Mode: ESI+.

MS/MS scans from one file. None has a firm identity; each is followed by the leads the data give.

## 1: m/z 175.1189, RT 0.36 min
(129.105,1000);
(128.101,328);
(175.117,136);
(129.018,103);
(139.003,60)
Tentative composition C6H15N4O2+. This scan alone may not settle the call. Some main peaks are unassigned, so the spectrum may be mixed.

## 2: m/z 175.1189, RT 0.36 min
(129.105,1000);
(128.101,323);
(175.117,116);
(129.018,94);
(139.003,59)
Tentative composition C6H15N4O2+. This scan alone may not settle the call. Some main peaks are unassigned, so the spectrum may be mixed.

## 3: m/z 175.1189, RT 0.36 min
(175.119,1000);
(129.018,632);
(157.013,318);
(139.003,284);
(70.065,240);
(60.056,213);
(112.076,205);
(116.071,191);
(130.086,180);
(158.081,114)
Ion formula C6H15N4O2+; adduct and structure open.

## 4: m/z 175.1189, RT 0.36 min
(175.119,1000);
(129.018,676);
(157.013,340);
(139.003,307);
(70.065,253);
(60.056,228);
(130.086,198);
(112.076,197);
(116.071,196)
Ion formula C6H15N4O2+; adduct and structure open.

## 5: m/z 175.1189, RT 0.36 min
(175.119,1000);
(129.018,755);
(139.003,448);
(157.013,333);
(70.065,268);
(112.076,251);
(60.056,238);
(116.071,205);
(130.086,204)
Ion formula C6H15N4O2+; adduct and structure open.

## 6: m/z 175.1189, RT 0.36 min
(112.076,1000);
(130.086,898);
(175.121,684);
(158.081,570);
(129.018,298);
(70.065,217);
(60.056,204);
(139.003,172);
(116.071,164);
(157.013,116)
By mass alone: 130.086 C6H12NO2+, 116.071 C5H10NO2+, 70.065 C4H8N+. Commonly read as 70.065 (proline immonium), though other structures fit. Formula: undetermined. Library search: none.

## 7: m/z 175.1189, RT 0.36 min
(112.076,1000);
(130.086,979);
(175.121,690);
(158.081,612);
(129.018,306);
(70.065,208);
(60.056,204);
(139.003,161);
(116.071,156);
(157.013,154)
By mass alone: 130.086 C6H12NO2+, 116.071 C5H10NO2+, 70.065 C4H8N+. Commonly read as 70.065 (proline immonium), though other structures fit. Formula: undetermined. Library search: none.

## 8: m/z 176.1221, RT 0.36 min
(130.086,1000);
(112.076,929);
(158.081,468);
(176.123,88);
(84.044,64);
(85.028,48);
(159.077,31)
Ion formula C6H15N4O2+; adduct and structure open. What was isolated is the M+1 isotope of that ion.
